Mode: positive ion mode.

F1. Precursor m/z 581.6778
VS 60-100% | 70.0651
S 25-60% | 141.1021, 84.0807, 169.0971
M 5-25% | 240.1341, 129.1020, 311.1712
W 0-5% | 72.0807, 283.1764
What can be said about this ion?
Fragments with one fitting formula: 169.0971 C8H13N2O2+, 141.1021 C7H13N2O+, 129.1020 C6H13N2O+, 84.0807 C5H10N+, 70.0651 C4H8N+. Commonly read as 84.0807 (lysine or pipecolate immonium), 70.0651 (proline immonium), though other structures fit. RT = 201 s

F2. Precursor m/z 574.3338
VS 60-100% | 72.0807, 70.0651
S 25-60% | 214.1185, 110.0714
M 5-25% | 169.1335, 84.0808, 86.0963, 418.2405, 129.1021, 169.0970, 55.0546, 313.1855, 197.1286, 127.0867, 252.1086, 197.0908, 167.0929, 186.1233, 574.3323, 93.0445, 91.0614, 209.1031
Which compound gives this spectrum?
Fragments with one fitting formula: 169.1335 C9H17N2O+, 169.0970 C8H13N2O2+, 167.0929 C7H11N4O+, 129.1021 C6H13N2O+, 127.0867 C6H11N2O+, 110.0714 C5H8N3+, 93.0445 C5H5N2+, 86.0963 C5H12N+, 84.0808 C5H10N+, 72.0807 C4H10N+, 70.0651 C4H8N+, 55.0546 C4H7+. Commonly read as 110.0714 (histidine immonium), 70.0651 (proline immonium), though other structures fit. RT = 224 s

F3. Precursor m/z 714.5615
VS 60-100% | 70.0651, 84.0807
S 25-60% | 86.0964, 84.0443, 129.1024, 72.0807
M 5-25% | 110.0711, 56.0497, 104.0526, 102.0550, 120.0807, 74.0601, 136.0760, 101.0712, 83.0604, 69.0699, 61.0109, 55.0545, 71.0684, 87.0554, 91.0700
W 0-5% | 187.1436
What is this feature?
Candidate ion formulas, none certain: C39H76N3O8+ (score 0.15, explains 90%). Fragments with one fitting formula: 136.0760 C8H10NO+, 129.1024 C6H13N2O+, 120.0807 C8H10N+, 110.0711 C5H8N3+, 102.0550 C4H8NO2+, 101.0712 C4H9N2O+, 87.0554 C3H7N2O+, 86.0964 C5H12N+, 84.0807 C5H10N+, 84.0443 C4H6NO+, 83.0604 C4H7N2+, 74.0601 C3H8NO+, 72.0807 C4H10N+, 70.0651 C4H8N+, 69.0699 C5H9+, 56.0497 C3H6N+, 55.0545 C4H7+. Commonly read as 110.0711 (histidine immonium), 86.0964 (leucine or isoleucine immonium), 84.0807 (lysine or pipecolate immonium), though other structures fit. RT = 264 s

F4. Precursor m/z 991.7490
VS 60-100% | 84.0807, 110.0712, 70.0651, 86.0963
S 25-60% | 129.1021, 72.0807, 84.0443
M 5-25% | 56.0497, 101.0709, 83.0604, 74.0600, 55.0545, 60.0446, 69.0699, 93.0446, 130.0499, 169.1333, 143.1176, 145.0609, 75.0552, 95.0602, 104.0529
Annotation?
Fragments with one fitting formula: 169.1333 C9H17N2O+, 145.0609 C5H9N2O3+, 143.1176 C7H15N2O+, 130.0499 C5H8NO3+, 129.1021 C6H13N2O+, 110.0712 C5H8N3+, 101.0709 C4H9N2O+, 95.0602 C5H7N2+, 93.0446 C5H5N2+, 86.0963 C5H12N+, 84.0807 C5H10N+, 84.0443 C4H6NO+, 83.0604 C4H7N2+, 75.0552 C2H7N2O+, 74.0600 C3H8NO+, 72.0807 C4H10N+, 70.0651 C4H8N+, 69.0699 C5H9+, 60.0446 C2H6NO+, 56.0497 C3H6N+, 55.0545 C4H7+. Commonly read as 110.0712 (histidine immonium), 86.0963 (leucine or isoleucine immonium), 84.0807 (lysine or pipecolate immonium), though other structures fit. RT = 271 s

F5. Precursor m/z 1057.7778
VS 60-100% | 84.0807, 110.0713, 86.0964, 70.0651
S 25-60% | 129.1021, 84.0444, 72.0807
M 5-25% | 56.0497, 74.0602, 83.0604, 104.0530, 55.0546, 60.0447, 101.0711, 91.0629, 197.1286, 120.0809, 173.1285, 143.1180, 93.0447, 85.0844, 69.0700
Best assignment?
Fragments with one fitting formula: 173.1285 C8H17N2O2+, 143.1180 C7H15N2O+, 129.1021 C6H13N2O+, 120.0809 C8H10N+, 110.0713 C5H8N3+, 101.0711 C4H9N2O+, 93.0447 C5H5N2+, 86.0964 C5H12N+, 84.0807 C5H10N+, 84.0444 C4H6NO+, 83.0604 C4H7N2+, 74.0602 C3H8NO+, 72.0807 C4H10N+, 70.0651 C4H8N+, 69.0700 C5H9+, 60.0447 C2H6NO+, 56.0497 C3H6N+, 55.0546 C4H7+. Commonly read as 110.0713 (histidine immonium), 86.0964 (leucine or isoleucine immonium), 84.0807 (lysine or pipecolate immonium), though other structures fit. RT = 274 s

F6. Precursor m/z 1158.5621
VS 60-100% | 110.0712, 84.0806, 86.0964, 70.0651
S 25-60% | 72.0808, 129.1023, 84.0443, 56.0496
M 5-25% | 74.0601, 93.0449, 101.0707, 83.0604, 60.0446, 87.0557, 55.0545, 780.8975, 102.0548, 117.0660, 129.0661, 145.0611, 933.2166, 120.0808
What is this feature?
Fragments with one fitting formula: 145.0611 C5H9N2O3+, 129.1023 C6H13N2O+, 129.0661 C5H9N2O2+, 120.0808 C8H10N+, 117.0660 C4H9N2O2+, 110.0712 C5H8N3+, 102.0548 C4H8NO2+, 101.0707 C4H9N2O+, 93.0449 C5H5N2+, 87.0557 C3H7N2O+, 86.0964 C5H12N+, 84.0806 C5H10N+, 84.0443 C4H6NO+, 83.0604 C4H7N2+, 74.0601 C3H8NO+, 72.0808 C4H10N+, 70.0651 C4H8N+, 60.0446 C2H6NO+, 56.0496 C3H6N+, 55.0545 C4H7+. Commonly read as 110.0712 (histidine immonium), 86.0964 (leucine or isoleucine immonium), 84.0806 (lysine or pipecolate immonium), though other structures fit. RT = 276 s

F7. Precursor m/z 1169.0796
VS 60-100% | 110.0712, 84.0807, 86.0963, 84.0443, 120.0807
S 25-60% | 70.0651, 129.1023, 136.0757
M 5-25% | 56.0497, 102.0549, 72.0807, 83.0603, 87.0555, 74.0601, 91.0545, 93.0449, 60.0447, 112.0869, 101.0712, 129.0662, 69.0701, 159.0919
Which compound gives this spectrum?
Fragments with one fitting formula: 159.0919 C10H11N2+, 136.0757 C8H10NO+, 129.1023 C6H13N2O+, 129.0662 C5H9N2O2+, 120.0807 C8H10N+, 112.0869 C5H10N3+, 110.0712 C5H8N3+, 102.0549 C4H8NO2+, 101.0712 C4H9N2O+, 93.0449 C5H5N2+, 91.0545 C7H7+, 87.0555 C3H7N2O+, 86.0963 C5H12N+, 84.0807 C5H10N+, 84.0443 C4H6NO+, 83.0603 C4H7N2+, 74.0601 C3H8NO+, 72.0807 C4H10N+, 70.0651 C4H8N+, 69.0701 C5H9+, 60.0447 C2H6NO+, 56.0497 C3H6N+. Commonly read as 136.0757 (tyrosine immonium), 120.0807 (phenylalanine immonium), 110.0712 (histidine immonium), though other structures fit. RT = 287 s

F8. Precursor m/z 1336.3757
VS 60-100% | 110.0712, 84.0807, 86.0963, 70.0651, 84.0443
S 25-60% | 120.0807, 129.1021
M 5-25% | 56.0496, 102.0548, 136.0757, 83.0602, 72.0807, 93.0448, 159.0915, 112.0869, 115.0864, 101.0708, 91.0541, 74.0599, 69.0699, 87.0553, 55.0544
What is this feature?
Fragments with one fitting formula: 159.0915 C10H11N2+, 136.0757 C8H10NO+, 129.1021 C6H13N2O+, 120.0807 C8H10N+, 115.0864 C5H11N2O+, 112.0869 C5H10N3+, 110.0712 C5H8N3+, 102.0548 C4H8NO2+, 101.0708 C4H9N2O+, 93.0448 C5H5N2+, 91.0541 C7H7+, 87.0553 C3H7N2O+, 86.0963 C5H12N+, 84.0807 C5H10N+, 84.0443 C4H6NO+, 83.0602 C4H7N2+, 74.0599 C3H8NO+, 72.0807 C4H10N+, 70.0651 C4H8N+, 69.0699 C5H9+, 56.0496 C3H6N+, 55.0544 C4H7+. Commonly read as 136.0757 (tyrosine immonium), 120.0807 (phenylalanine immonium), 110.0712 (histidine immonium), though other structures fit. RT = 289 s

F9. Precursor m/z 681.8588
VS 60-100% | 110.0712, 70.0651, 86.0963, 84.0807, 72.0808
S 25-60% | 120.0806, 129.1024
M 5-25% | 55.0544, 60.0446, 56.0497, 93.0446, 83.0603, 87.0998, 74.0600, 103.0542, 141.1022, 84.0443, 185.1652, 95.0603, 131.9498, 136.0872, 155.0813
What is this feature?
Fragments with one fitting formula: 155.0813 C7H11N2O2+, 141.1022 C7H13N2O+, 129.1024 C6H13N2O+, 120.0806 C8H10N+, 110.0712 C5H8N3+, 103.0542 C8H7+, 95.0603 C5H7N2+, 93.0446 C5H5N2+, 86.0963 C5H12N+, 84.0807 C5H10N+, 84.0443 C4H6NO+, 83.0603 C4H7N2+, 74.0600 C3H8NO+, 72.0808 C4H10N+, 70.0651 C4H8N+, 60.0446 C2H6NO+, 56.0497 C3H6N+, 55.0544 C4H7+. Commonly read as 120.0806 (phenylalanine immonium), 110.0712 (histidine immonium), 86.0963 (leucine or isoleucine immonium), though other structures fit. RT = 289 s

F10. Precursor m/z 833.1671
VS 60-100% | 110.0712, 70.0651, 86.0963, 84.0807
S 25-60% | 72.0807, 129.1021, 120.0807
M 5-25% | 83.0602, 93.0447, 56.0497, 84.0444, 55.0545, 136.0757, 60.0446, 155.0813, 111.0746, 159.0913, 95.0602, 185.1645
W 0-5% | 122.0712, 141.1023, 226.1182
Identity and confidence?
Fragments with one fitting formula: 159.0913 C10H11N2+, 155.0813 C7H11N2O2+, 136.0757 C8H10NO+, 129.1021 C6H13N2O+, 120.0807 C8H10N+, 110.0712 C5H8N3+, 95.0602 C5H7N2+, 93.0447 C5H5N2+, 86.0963 C5H12N+, 84.0807 C5H10N+, 84.0444 C4H6NO+, 83.0602 C4H7N2+, 72.0807 C4H10N+, 70.0651 C4H8N+, 60.0446 C2H6NO+, 56.0497 C3H6N+, 55.0545 C4H7+. Commonly read as 120.0807 (phenylalanine immonium), 110.0712 (histidine immonium), 86.0963 (leucine or isoleucine immonium), though other structures fit. RT = 291 s

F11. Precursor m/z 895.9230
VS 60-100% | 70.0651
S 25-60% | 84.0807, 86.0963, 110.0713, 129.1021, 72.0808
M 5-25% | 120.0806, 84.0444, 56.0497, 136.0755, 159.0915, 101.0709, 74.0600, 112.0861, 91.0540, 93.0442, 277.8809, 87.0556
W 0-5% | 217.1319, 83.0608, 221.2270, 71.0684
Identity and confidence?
Fragments with one fitting formula: 159.0915 C10H11N2+, 136.0755 C8H10NO+, 129.1021 C6H13N2O+, 120.0806 C8H10N+, 110.0713 C5H8N3+, 101.0709 C4H9N2O+, 93.0442 C5H5N2+, 91.0540 C7H7+, 87.0556 C3H7N2O+, 86.0963 C5H12N+, 84.0807 C5H10N+, 84.0444 C4H6NO+, 74.0600 C3H8NO+, 72.0808 C4H10N+, 70.0651 C4H8N+, 56.0497 C3H6N+. Commonly read as 120.0806 (phenylalanine immonium), 110.0713 (histidine immonium), 86.0963 (leucine or isoleucine immonium), though other structures fit. RT = 293 s

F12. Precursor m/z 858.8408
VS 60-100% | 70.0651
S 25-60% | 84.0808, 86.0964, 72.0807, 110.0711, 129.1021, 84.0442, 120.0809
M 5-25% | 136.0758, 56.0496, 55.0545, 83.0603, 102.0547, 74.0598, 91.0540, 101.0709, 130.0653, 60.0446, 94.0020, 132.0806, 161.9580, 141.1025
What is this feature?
Fragments with one fitting formula: 141.1025 C7H13N2O+, 136.0758 C8H10NO+, 132.0806 C9H10N+, 130.0653 C9H8N+, 129.1021 C6H13N2O+, 120.0809 C8H10N+, 110.0711 C5H8N3+, 102.0547 C4H8NO2+, 101.0709 C4H9N2O+, 91.0540 C7H7+, 86.0964 C5H12N+, 84.0808 C5H10N+, 84.0442 C4H6NO+, 83.0603 C4H7N2+, 74.0598 C3H8NO+, 72.0807 C4H10N+, 70.0651 C4H8N+, 60.0446 C2H6NO+, 56.0496 C3H6N+, 55.0545 C4H7+. Commonly read as 136.0758 (tyrosine immonium), 120.0809 (phenylalanine immonium), 110.0711 (histidine immonium), though other structures fit. RT = 296 s

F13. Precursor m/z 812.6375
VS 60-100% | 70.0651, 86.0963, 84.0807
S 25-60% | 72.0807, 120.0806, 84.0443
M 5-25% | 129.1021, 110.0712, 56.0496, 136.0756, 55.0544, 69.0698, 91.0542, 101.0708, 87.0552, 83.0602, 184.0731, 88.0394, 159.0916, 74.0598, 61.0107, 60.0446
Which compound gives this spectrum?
Fragments with one fitting formula: 159.0916 C10H11N2+, 136.0756 C8H10NO+, 129.1021 C6H13N2O+, 120.0806 C8H10N+, 110.0712 C5H8N3+, 101.0708 C4H9N2O+, 91.0542 C7H7+, 88.0394 C3H6NO2+, 87.0552 C3H7N2O+, 86.0963 C5H12N+, 84.0807 C5H10N+, 84.0443 C4H6NO+, 83.0602 C4H7N2+, 74.0598 C3H8NO+, 72.0807 C4H10N+, 70.0651 C4H8N+, 69.0698 C5H9+, 60.0446 C2H6NO+, 56.0496 C3H6N+, 55.0544 C4H7+. Commonly read as 136.0756 (tyrosine immonium), 120.0806 (phenylalanine immonium), 110.0712 (histidine immonium), though other structures fit. RT = 297 s

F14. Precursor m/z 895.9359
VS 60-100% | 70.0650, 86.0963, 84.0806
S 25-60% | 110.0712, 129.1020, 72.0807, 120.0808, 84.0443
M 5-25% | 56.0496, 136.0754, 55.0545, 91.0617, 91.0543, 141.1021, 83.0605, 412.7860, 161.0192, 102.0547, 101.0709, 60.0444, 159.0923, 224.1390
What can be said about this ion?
Fragments with one fitting formula: 141.1021 C7H13N2O+, 136.0754 C8H10NO+, 129.1020 C6H13N2O+, 120.0808 C8H10N+, 110.0712 C5H8N3+, 102.0547 C4H8NO2+, 101.0709 C4H9N2O+, 91.0543 C7H7+, 86.0963 C5H12N+, 84.0806 C5H10N+, 84.0443 C4H6NO+, 83.0605 C4H7N2+, 72.0807 C4H10N+, 70.0650 C4H8N+, 60.0444 C2H6NO+, 56.0496 C3H6N+, 55.0545 C4H7+. Commonly read as 120.0808 (phenylalanine immonium), 110.0712 (histidine immonium), 86.0963 (leucine or isoleucine immonium), though other structures fit. RT = 297 s

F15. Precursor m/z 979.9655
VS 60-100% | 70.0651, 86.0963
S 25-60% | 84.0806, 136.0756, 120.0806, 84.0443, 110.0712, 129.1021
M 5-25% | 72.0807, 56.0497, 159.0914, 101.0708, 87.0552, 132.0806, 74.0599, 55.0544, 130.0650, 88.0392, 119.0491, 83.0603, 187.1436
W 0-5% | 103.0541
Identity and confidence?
Fragments with one fitting formula: 159.0914 C10H11N2+, 136.0756 C8H10NO+, 132.0806 C9H10N+, 130.0650 C9H8N+, 129.1021 C6H13N2O+, 120.0806 C8H10N+, 110.0712 C5H8N3+, 101.0708 C4H9N2O+, 88.0392 C3H6NO2+, 87.0552 C3H7N2O+, 86.0963 C5H12N+, 84.0806 C5H10N+, 84.0443 C4H6NO+, 83.0603 C4H7N2+, 74.0599 C3H8NO+, 72.0807 C4H10N+, 70.0651 C4H8N+, 56.0497 C3H6N+, 55.0544 C4H7+. Commonly read as 136.0756 (tyrosine immonium), 120.0806 (phenylalanine immonium), 110.0712 (histidine immonium), though other structures fit. RT = 299 s

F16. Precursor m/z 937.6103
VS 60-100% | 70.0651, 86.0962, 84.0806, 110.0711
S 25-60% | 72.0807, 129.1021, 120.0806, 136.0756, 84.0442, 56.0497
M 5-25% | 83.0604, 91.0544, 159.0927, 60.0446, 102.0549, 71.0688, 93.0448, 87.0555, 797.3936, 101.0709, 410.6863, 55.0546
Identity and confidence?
Fragments with one fitting formula: 136.0756 C8H10NO+, 129.1021 C6H13N2O+, 120.0806 C8H10N+, 110.0711 C5H8N3+, 102.0549 C4H8NO2+, 101.0709 C4H9N2O+, 93.0448 C5H5N2+, 91.0544 C7H7+, 87.0555 C3H7N2O+, 86.0962 C5H12N+, 84.0806 C5H10N+, 84.0442 C4H6NO+, 83.0604 C4H7N2+, 72.0807 C4H10N+, 70.0651 C4H8N+, 60.0446 C2H6NO+, 56.0497 C3H6N+, 55.0546 C4H7+. Commonly read as 136.0756 (tyrosine immonium), 120.0806 (phenylalanine immonium), 110.0711 (histidine immonium), though other structures fit. RT = 302 s

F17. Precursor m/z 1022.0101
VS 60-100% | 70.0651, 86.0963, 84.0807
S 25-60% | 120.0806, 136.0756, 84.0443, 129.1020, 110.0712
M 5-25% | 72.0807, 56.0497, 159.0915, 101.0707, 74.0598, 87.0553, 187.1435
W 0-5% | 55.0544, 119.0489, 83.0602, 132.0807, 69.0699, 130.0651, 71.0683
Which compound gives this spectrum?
Fragments with one fitting formula: 159.0915 C10H11N2+, 136.0756 C8H10NO+, 129.1020 C6H13N2O+, 120.0806 C8H10N+, 110.0712 C5H8N3+, 101.0707 C4H9N2O+, 87.0553 C3H7N2O+, 86.0963 C5H12N+, 84.0807 C5H10N+, 84.0443 C4H6NO+, 74.0598 C3H8NO+, 72.0807 C4H10N+, 70.0651 C4H8N+, 56.0497 C3H6N+. Commonly read as 136.0756 (tyrosine immonium), 120.0806 (phenylalanine immonium), 110.0712 (histidine immonium), though other structures fit. RT = 304 s

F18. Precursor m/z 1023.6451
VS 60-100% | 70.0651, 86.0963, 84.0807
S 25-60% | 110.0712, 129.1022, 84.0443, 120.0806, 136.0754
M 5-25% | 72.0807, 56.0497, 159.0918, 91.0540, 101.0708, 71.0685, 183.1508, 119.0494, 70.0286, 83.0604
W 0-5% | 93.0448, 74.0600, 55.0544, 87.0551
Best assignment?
Fragments with one fitting formula: 159.0918 C10H11N2+, 136.0754 C8H10NO+, 129.1022 C6H13N2O+, 120.0806 C8H10N+, 110.0712 C5H8N3+, 101.0708 C4H9N2O+, 91.0540 C7H7+, 86.0963 C5H12N+, 84.0807 C5H10N+, 84.0443 C4H6NO+, 83.0604 C4H7N2+, 72.0807 C4H10N+, 70.0651 C4H8N+, 70.0286 C3H4NO+, 56.0497 C3H6N+. Commonly read as 136.0754 (tyrosine immonium), 120.0806 (phenylalanine immonium), 110.0712 (histidine immonium), though other structures fit. RT = 306 s

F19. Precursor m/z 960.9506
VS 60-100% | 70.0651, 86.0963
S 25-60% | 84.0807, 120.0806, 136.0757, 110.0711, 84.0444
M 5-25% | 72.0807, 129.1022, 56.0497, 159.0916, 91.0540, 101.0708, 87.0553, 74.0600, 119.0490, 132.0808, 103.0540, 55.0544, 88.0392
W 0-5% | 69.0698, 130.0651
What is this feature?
Fragments with one fitting formula: 159.0916 C10H11N2+, 136.0757 C8H10NO+, 132.0808 C9H10N+, 129.1022 C6H13N2O+, 120.0806 C8H10N+, 110.0711 C5H8N3+, 103.0540 C8H7+, 101.0708 C4H9N2O+, 91.0540 C7H7+, 88.0392 C3H6NO2+, 87.0553 C3H7N2O+, 86.0963 C5H12N+, 84.0807 C5H10N+, 84.0444 C4H6NO+, 74.0600 C3H8NO+, 72.0807 C4H10N+, 70.0651 C4H8N+, 56.0497 C3H6N+, 55.0544 C4H7+. Commonly read as 136.0757 (tyrosine immonium), 120.0806 (phenylalanine immonium), 110.0711 (histidine immonium), though other structures fit. RT = 306 s

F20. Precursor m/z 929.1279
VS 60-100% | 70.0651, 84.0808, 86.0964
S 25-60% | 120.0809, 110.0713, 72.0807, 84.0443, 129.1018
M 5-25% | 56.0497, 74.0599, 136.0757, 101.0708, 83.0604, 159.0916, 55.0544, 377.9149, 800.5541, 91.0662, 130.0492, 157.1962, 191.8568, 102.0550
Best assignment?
Fragments with one fitting formula: 159.0916 C10H11N2+, 136.0757 C8H10NO+, 130.0492 C5H8NO3+, 129.1018 C6H13N2O+, 120.0809 C8H10N+, 110.0713 C5H8N3+, 102.0550 C4H8NO2+, 101.0708 C4H9N2O+, 86.0964 C5H12N+, 84.0808 C5H10N+, 84.0443 C4H6NO+, 83.0604 C4H7N2+, 74.0599 C3H8NO+, 72.0807 C4H10N+, 70.0651 C4H8N+, 56.0497 C3H6N+, 55.0544 C4H7+. Commonly read as 120.0809 (phenylalanine immonium), 110.0713 (histidine immonium), 86.0964 (leucine or isoleucine immonium), though other structures fit. RT = 311 s

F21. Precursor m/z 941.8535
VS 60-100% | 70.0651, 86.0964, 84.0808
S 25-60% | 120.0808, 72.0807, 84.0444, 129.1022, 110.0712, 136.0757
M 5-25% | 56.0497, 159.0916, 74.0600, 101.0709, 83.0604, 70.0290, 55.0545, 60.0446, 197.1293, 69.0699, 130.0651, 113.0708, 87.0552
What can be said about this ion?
Fragments with one fitting formula: 159.0916 C10H11N2+, 136.0757 C8H10NO+, 130.0651 C9H8N+, 129.1022 C6H13N2O+, 120.0808 C8H10N+, 113.0708 C5H9N2O+, 110.0712 C5H8N3+, 101.0709 C4H9N2O+, 87.0552 C3H7N2O+, 86.0964 C5H12N+, 84.0808 C5H10N+, 84.0444 C4H6NO+, 83.0604 C4H7N2+, 74.0600 C3H8NO+, 72.0807 C4H10N+, 70.0651 C4H8N+, 70.0290 C3H4NO+, 69.0699 C5H9+, 60.0446 C2H6NO+, 56.0497 C3H6N+, 55.0545 C4H7+. Commonly read as 136.0757 (tyrosine immonium), 120.0808 (phenylalanine immonium), 110.0712 (histidine immonium), though other structures fit. RT = 316 s

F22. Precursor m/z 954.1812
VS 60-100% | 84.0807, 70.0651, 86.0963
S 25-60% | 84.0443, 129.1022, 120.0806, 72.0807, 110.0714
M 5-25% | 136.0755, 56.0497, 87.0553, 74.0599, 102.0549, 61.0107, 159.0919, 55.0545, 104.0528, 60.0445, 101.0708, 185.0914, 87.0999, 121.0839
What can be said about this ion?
Fragments with one fitting formula: 159.0919 C10H11N2+, 136.0755 C8H10NO+, 129.1022 C6H13N2O+, 120.0806 C8H10N+, 110.0714 C5H8N3+, 102.0549 C4H8NO2+, 101.0708 C4H9N2O+, 87.0553 C3H7N2O+, 86.0963 C5H12N+, 84.0807 C5H10N+, 84.0443 C4H6NO+, 74.0599 C3H8NO+, 72.0807 C4H10N+, 70.0651 C4H8N+, 60.0445 C2H6NO+, 56.0497 C3H6N+, 55.0545 C4H7+. Commonly read as 136.0755 (tyrosine immonium), 120.0806 (phenylalanine immonium), 110.0714 (histidine immonium), though other structures fit. RT = 317 s

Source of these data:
Species: Mus musculus
Instrument: Q Exactive
Run details: material: ileum; extract: 70% methanol
Title: BAAT knockout mouse metabolome
Accession: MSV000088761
